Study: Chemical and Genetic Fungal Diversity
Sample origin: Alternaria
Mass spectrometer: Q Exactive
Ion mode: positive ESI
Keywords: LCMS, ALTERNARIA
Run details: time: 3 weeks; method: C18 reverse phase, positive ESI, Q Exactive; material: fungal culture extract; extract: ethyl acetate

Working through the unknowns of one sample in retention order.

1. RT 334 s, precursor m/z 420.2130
420.215 -- 100 = C24H31NNaO4+ (precursor)
388.211 -- 47
370.200 -- 15 = C22H28NO4+ (loss of C2H3Na)
363.111 -- 16
344.185 -- 12 = C20H26NO4+ (loss of C4H5Na)
342.205 -- 17 = C21H28NO3+ (loss of C3H3NaO)
301.179 -- 20 = C19H25O3+
241.158 -- 9 = C17H21O+
192.026 -- 11 = C7H7NNaO4+
120.065 -- 25 = C4H10NO3+
111.044 -- 15 = C6H7O2+
102.055 -- 15 = C4H8NO2+
85.028 -- 17 = C4H5O2+
74.060 -- 9 = C3H8NO+
Best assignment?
Tentative composition C24H31NNaO4+. A better scan would help confirm this. Estimated probability 0.71.

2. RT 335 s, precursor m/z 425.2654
425.263 -- 100 = C25H38NaO4+ (precursor)
407.253 -- 20
311.200 -- 6 = C21H27O2+
283.169 -- 7 = C19H23O2+
267.174 -- 5 = C19H23O+
265.159 -- 6
165.163 -- 6 = C12H21+
121.101 -- 6 = C9H13+
109.101 -- 7 = C8H13+
107.085 -- 6 = C8H11+
95.085 -- 10 = C7H11+
83.085 -- 6 = C6H11+
81.070 -- 17 = C6H9+
71.085 -- 12 = C5H11+
Best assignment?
C25H38NaO4+; most likely C25H38O4 as [M+Na]+. No structure assigned. Estimated probability 0.87.
Possible structures for C25H38O4 [M+Na]+ (probability): Oxprenoate, CCCC1CC2=CC(=O)CCC2(C)C2CCC3(C)C(CCC3(O)CCC(=O)O)C12 21%; CC(C)=CC1CC(C)C2(CCC3(C)CC4C5C(=CCC32)COC5(O)CC4(C)O)O1 12%; Drophiobolin A, CC1=CC(=O)C2C(C=O)=CCC3C(C)(CCC3(O)C(C)CCCC(C)(C)O)CC12 9%; CC(C)=CC1CC(C)C2(CCC3(C)CC4C5C(=CCC32)C(O)OC5CC4(C)O)O1 8%; CC(C)=CC1CC(C)C2(CCC3(C)CC4C(C(=O)CC4(C)O)C(CO)=CCC32)O1 (in silico) 3%; something else 47%

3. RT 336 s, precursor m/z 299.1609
299.160 -- 100 = C17H24NaO3+ (precursor)
281.188 -- 6
259.059 -- 7
257.115 -- 5
173.132 -- 5 = C13H17+
159.116 -- 4 = C12H15+
145.101 -- 4 = C11H13+
138.055 -- 8
109.101 -- 4 = C8H13+
105.070 -- 4 = C8H9+
95.085 -- 7 = C7H11+
81.070 -- 8 = C6H9+
69.070 -- 4 = C5H9+
62.060 -- 6
What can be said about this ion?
C17H24NaO3+; most likely C17H24O3 as [M+Na]+. No structure assigned. Estimated probability 0.84.

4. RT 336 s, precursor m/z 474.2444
474.244 -- 89 = C24H37NNaO7+ (precursor)
443.222 -- 14
442.219 -- 100 = C23H33NNaO6+ (loss of CH4O)
434.113 -- 8
410.192 -- 7
384.177 -- 15 = C20H27NNaO5+ (loss of C4H10O2)
378.049 -- 9
341.171 -- 8 = C19H26NaO4+
313.215 -- 13 = C21H29O2+
297.185 -- 5 = C20H25O2+
142.050 -- 8 = C6H8NO3+
127.078 -- 6
123.119 -- 6
83.088 -- 8
Best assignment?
Tentative composition C24H37NNaO7+. Estimated probability 0.51.

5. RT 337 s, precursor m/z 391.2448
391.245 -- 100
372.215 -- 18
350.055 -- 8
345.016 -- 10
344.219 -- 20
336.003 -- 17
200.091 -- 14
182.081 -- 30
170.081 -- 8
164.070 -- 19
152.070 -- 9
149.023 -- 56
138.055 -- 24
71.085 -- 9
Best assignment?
Tentative composition C21H36NaO5+. A better scan would help confirm this.

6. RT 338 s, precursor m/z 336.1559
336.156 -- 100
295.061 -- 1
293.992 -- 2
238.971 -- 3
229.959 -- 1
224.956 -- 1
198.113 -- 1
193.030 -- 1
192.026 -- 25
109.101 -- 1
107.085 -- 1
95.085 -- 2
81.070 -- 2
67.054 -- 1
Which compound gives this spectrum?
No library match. No confident formula. Fragments with one fitting formula: 95.085 C7H11+, 81.070 C6H9+.

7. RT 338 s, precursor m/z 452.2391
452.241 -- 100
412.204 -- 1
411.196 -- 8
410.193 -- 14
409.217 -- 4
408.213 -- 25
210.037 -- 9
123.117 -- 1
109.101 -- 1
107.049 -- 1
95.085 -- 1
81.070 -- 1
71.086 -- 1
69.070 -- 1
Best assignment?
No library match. Ranked ion formulas (unconfirmed): C20H39NO8P+ 0.15. Mass differences fit C3H6 to 410.193. Fragments with one fitting formula: 95.085 C7H11+.

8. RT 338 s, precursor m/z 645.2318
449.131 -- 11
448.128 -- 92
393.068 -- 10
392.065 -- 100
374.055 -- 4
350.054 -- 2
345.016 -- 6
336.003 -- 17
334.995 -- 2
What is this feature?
Tentative composition C33H39O13+. The selected precursor is its M+2 isotope peak.

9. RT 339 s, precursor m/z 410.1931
410.192 -- 100 = C22H29NNaO5+ (precursor)
391.261 -- 1
366.203 -- 3 = C21H29NNaO3+ (loss of CO2)
269.189 -- 1 = C19H25O+
267.174 -- 2 = C19H23O+
159.116 -- 1 = C12H15+
119.085 -- 1 = C9H11+
113.059 -- 1 = C6H9O2+
109.101 -- 1 = C8H13+
107.085 -- 1 = C8H11+
105.070 -- 1 = C8H9+
95.085 -- 1 = C7H11+
85.065 -- 2 = C5H9O+
81.070 -- 1 = C6H9+
Best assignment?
Tentative composition C22H29NNaO5+. This ion alone may not settle the call. Estimated probability 0.87.

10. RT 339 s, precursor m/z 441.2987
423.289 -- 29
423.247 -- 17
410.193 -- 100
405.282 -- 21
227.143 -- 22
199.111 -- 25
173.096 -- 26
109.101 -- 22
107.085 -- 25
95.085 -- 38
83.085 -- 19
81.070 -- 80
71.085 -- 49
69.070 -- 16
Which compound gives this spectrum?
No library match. No confident formula. Mass differences fit H2O to 423.289. Fragments with one fitting formula: 109.101 C8H13+, 107.085 C8H11+, 95.085 C7H11+, 83.085 C6H11+, 81.070 C6H9+, 71.085 C5H11+, 69.070 C5H9+.

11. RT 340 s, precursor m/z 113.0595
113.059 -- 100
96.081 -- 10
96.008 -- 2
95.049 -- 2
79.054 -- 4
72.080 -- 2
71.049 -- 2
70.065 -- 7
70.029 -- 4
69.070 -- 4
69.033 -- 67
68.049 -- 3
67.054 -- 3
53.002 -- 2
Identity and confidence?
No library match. No confident formula. Fragments with one fitting formula: 79.054 C6H7+, 70.029 C3H4NO+, 69.070 C5H9+, 69.033 C4H5O+, 68.049 C4H6N+.

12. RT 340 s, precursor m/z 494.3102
309.205 -- 4
210.120 -- 7
209.117 -- 100 = C12H17O3+ (piece *C(C)(C)c1ccc(OCC(O)CO)cc1)
191.106 -- 2
173.096 -- 14 = C12H13O+
136.084 -- 3
135.080 -- 48 = C9H11O+
Identity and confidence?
Likely CCCCOCCOCC(O)COc1ccc(C(C)(C)c2ccc(OCC(O)CO)cc2)cc1 (C27H40O7, [M+NH4]+). Likely class: Benzene and substituted derivatives. Estimated probability 0.78.
Possible structures for C27H40O7 [M+NH4]+ (probability): CCCCOCCOCC(O)COc1ccc(C(C)(C)c2ccc(OCC(O)CO)cc2)cc1 78%; something else 22%

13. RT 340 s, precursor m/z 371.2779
335.257 -- 38 = C21H35O3+ (loss of 2 H2O)
210.112 -- 100
166.086 -- 37
161.132 -- 38 = C12H17+
138.055 -- 43
113.096 -- 44 = C7H13O+
109.101 -- 36 = C8H13+
105.070 -- 39 = C8H9+
99.080 -- 48 = C6H11O+
95.085 -- 73 = C7H11+
85.101 -- 37 = C6H13+
81.070 -- 68 = C6H9+
71.085 -- 50 = C5H11+
67.054 -- 38 = C5H7+
Which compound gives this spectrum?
C21H39O5+; most likely C21H38O5 as [M+H]+. No structure assigned. Estimated probability 0.74.

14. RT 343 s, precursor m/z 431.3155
431.314 -- 91 = C27H43O4+ (precursor)
414.227 -- 34
413.303 -- 93 = C27H41O3+ (loss of H2O)
412.284 -- 36
395.293 -- 40 = C27H39O2+ (loss of 2 H2O)
271.205 -- 34 = C19H27O+
269.189 -- 43 = C19H25O+
253.194 -- 100 = C19H25+
215.179 -- 25 = C16H23+
214.107 -- 53
133.064 -- 36 = C9H9O+
119.085 -- 53 = C9H11+
113.059 -- 51 = C6H9O2+
85.065 -- 51 = C5H9O+
Annotation?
C27H43O4+; most likely C27H42O4 as [M+H]+. No structure assigned. Likely class: Steroids and steroid derivatives. Estimated probability 0.78.

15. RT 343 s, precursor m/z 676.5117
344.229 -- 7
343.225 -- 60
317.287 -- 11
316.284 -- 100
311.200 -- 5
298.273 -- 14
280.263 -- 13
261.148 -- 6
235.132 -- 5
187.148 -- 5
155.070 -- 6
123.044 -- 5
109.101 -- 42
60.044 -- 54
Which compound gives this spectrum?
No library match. Ranked ion formulas (unconfirmed): C40H70NO7+ 0.63. The first would be C40H69NO7 as [M+H]+. Under C40H70NO7+: fragments: 343.225 C22H31O3+, 316.284 C18H38NO3+, 311.200 C21H27O2+, 298.273 C18H36NO2+, 280.263 C18H34NO+, 261.148 C16H21O3+, 235.132 C14H19O3+, 187.148 C14H19+, 155.070 C8H11O3+, 123.044 C7H7O2+, 109.101 C8H13+, 60.044 C2H6NO+.

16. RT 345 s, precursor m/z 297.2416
279.231 -- 72 = C18H31O2+ (loss of H2O)
149.096 -- 50 = C10H13O+
135.116 -- 39 = C10H15+
121.101 -- 70 = C9H13+
109.101 -- 45 = C8H13+
107.085 -- 71 = C8H11+
99.080 -- 36 = C6H11O+
95.085 -- 91 = C7H11+
93.070 -- 61 = C7H9+
81.070 -- 100 = C6H9+
71.085 -- 39 = C5H11+
69.070 -- 38 = C5H9+
67.054 -- 76 = C5H7+
60.044 -- 53
Identity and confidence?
Tentatively the lipid FA 18:1;O2 (C18H34O4, [M+H-H2O]+). Estimated probability 0.53.

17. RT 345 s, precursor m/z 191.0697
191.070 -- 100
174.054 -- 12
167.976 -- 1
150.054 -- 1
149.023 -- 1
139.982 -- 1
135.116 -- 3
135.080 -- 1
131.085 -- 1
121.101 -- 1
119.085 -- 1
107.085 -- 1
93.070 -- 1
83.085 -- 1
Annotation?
The ion is C11H11O3+. May be an in-source fragment.

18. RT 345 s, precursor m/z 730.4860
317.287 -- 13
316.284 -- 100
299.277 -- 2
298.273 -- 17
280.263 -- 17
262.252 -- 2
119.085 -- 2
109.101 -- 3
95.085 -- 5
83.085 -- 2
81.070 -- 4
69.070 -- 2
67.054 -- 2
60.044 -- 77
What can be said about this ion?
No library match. Ranked ion formulas (unconfirmed): C42H68NO9+ 0.58. The first would be C42H67NO9 as [M+H]+. Under C42H68NO9+: fragments: 316.284 C18H38NO3+, 298.273 C18H36NO2+, 280.263 C18H34NO+, 95.085 C7H11+, 81.070 C6H9+, 60.044 C2H6NO+.

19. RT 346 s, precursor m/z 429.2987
429.299 -- 67 = C27H41O4+ (precursor)
412.287 -- 59
411.288 -- 100 = C27H39O3+ (loss of H2O)
393.278 -- 33 = C27H37O2+ (loss of 2 H2O)
353.246 -- 26 = C24H33O2+ (loss of C3H8O2)
271.205 -- 19 = C19H27O+
269.189 -- 79 = C19H25O+
267.174 -- 22 = C19H23O+
251.179 -- 17 = C19H23+
214.107 -- 59
199.148 -- 17 = C15H19+
161.132 -- 21 = C12H17+
113.059 -- 45 = C6H9O2+
85.065 -- 45 = C5H9O+
Best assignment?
C27H41O4+; most likely C27H40O4 as [M+H]+. No structure assigned. Likely class: Steroids and steroid derivatives. Estimated probability 0.78.

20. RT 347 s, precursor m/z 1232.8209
609.402 -- 15
608.399 -- 100
482.303 -- 6
481.300 -- 49
454.308 -- 6
453.305 -- 52
368.253 -- 7 = C19H34N3O4+
340.221 -- 6 = C17H30N3O4+
271.164 -- 7 = C13H23N2O4+
213.159 -- 7 = C11H21N2O2+
194.117 -- 34 = C11H16NO2+
175.107 -- 6 = C7H15N2O3+
157.097 -- 12 = C7H13N2O2+
114.055 -- 21 = C5H8NO2+
Annotation?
C62H110N11O14+; most likely C31H53N5O7 as [2M+NH4]+. No structure assigned. This ion alone may not settle the call. Estimated probability 0.92.

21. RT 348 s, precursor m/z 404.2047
404.205 -- 100 = C22H30NO6+ (precursor)
386.195 -- 8 = C22H28NO5+ (loss of H2O)
376.210 -- 10 = C21H30NO5+ (loss of CO)
358.200 -- 18 = C21H28NO4+ (loss of CH2O2)
330.205 -- 38 = C20H28NO3+ (loss of C2H2O3)
239.142 -- 9 = C17H19O+
233.153 -- 11 = C15H21O2+
211.147 -- 10 = C16H19+
161.132 -- 6 = C12H17+
130.050 -- 32 = C5H8NO3+
105.070 -- 6 = C8H9+
102.055 -- 6 = C4H8NO2+
95.085 -- 7 = C7H11+
81.070 -- 7 = C6H9+
What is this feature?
C22H30NO6+; most likely C22H29NO6 as [M+H]+. No structure assigned. Estimated probability 0.79.

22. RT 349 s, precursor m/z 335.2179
335.219 -- 100 = C18H32NaO4+ (precursor)
294.060 -- 7
289.055 -- 4
257.080 -- 4
238.971 -- 4
135.116 -- 3 = C10H15+
121.101 -- 5 = C9H13+
109.101 -- 5 = C8H13+
107.085 -- 4 = C8H11+
95.085 -- 10 = C7H11+
93.070 -- 6 = C7H9+
81.070 -- 10 = C6H9+
79.054 -- 4 = C6H7+
67.054 -- 8 = C5H7+
Annotation?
C18H32NaO4+; most likely C18H32O4 as [M+Na]+. No structure assigned. Estimated probability 0.80.

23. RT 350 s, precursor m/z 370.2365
370.237 -- 100 = C23H32NO3+ (precursor)
326.210 -- 14 = C21H28NO2+ (loss of C2H4O)
268.263 -- 43
227.179 -- 25 = C17H23+
210.112 -- 98 = C11H16NO3+
201.163 -- 10 = C15H21+
192.101 -- 15 = C11H14NO2+
187.148 -- 14 = C14H19+
173.132 -- 14 = C13H17+
166.086 -- 28 = C9H12NO2+
161.132 -- 27 = C12H17+
135.044 -- 20 = C8H7O2+
105.070 -- 24 = C8H9+
84.044 -- 18 = C4H6NO+
Which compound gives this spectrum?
C23H32NO3+; most likely C23H31NO3 as [M+H]+. No structure assigned. Estimated probability 0.80.

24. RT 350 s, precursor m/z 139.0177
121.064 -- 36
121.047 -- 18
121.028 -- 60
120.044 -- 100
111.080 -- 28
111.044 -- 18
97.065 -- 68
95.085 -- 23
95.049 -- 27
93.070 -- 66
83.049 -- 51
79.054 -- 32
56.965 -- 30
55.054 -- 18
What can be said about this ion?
Reads as calcium adduct ion (CaC4H7N2O+). A better scan would help confirm this. Estimated probability 0.77.

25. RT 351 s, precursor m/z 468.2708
451.264 -- 17
450.260 -- 100 = C26H37NNaO4+ (loss of H2O)
295.169 -- 4 = C20H23O2+
269.153 -- 4
251.142 -- 4 = C18H19O+
234.073 -- 4 = C10H13NNaO4+
223.111 -- 4
218.078 -- 8 = C10H13NNaO3+
184.073 -- 24 = C10H11NNaO+
111.080 -- 4
109.101 -- 5 = C8H13+
104.107 -- 20 = C5H14NO+
99.080 -- 3
86.096 -- 4
What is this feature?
C26H39NNaO5+; most likely C26H39NO5 as [M+Na]+. No structure assigned. A better scan would help confirm this. Estimated probability 0.82.

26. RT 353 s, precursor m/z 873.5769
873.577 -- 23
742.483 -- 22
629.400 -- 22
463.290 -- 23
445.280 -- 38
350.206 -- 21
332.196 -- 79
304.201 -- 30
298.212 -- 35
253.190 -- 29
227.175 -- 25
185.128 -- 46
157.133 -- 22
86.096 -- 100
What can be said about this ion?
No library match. No confident formula. Fragments with one fitting formula: 157.133 C8H17N2O+, 86.096 C5H12N+.

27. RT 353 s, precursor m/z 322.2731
322.273 -- 24 = C20H36NO2+ (precursor)
261.221 -- 7 = C18H29O+ (loss of C2H7NO)
243.210 -- 5 = C18H27+ (loss of C2H9NO2)
177.163 -- 3
135.117 -- 4 = C10H15+
121.101 -- 6 = C9H13+
109.101 -- 5 = C8H13+
107.085 -- 5 = C8H11+
95.085 -- 10 = C7H11+
93.070 -- 6 = C7H9+
81.070 -- 9 = C6H9+
79.054 -- 3
67.054 -- 7 = C5H7+
62.060 -- 100 = C2H8NO+
What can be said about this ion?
Tentatively the lipid NAE 18:3 (C20H35NO2, [M+H]+). Estimated probability 0.98.

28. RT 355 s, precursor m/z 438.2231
438.225 -- 100 = C24H33NNaO5+ (precursor)
421.273 -- 1
420.213 -- 2 = C24H31NNaO4+ (loss of H2O)
394.197 -- 2 = C22H29NNaO4+ (loss of C2H4O)
376.225 -- 1 = C23H31NNaO2+ (loss of CH2O3)
370.237 -- 1 = C23H32NO3+ (loss of CHNaO2)
337.177 -- 5 = C20H26NaO3+
319.166 -- 1 = C20H24NaO2+
284.177 -- 2 = C19H24O2+•
283.169 -- 3 = C19H23O2+
210.112 -- 2 = C11H16NO3+
161.132 -- 1 = C12H17+
142.047 -- 5 = C4H9NNaO3+
109.101 -- 2 = C8H13+
What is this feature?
Tentative composition C24H33NNaO5+. Estimated probability 0.63.

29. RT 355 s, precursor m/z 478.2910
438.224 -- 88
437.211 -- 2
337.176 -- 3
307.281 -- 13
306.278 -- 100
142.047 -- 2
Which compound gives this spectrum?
[M+H]+ of C23H44NO7P; a weak lead is GP-NAE 18:2, CCCCCC=CCC=CCCCCCCCC(=O)NCCOP(=O)(O)OCC(O)CO or something close to it.
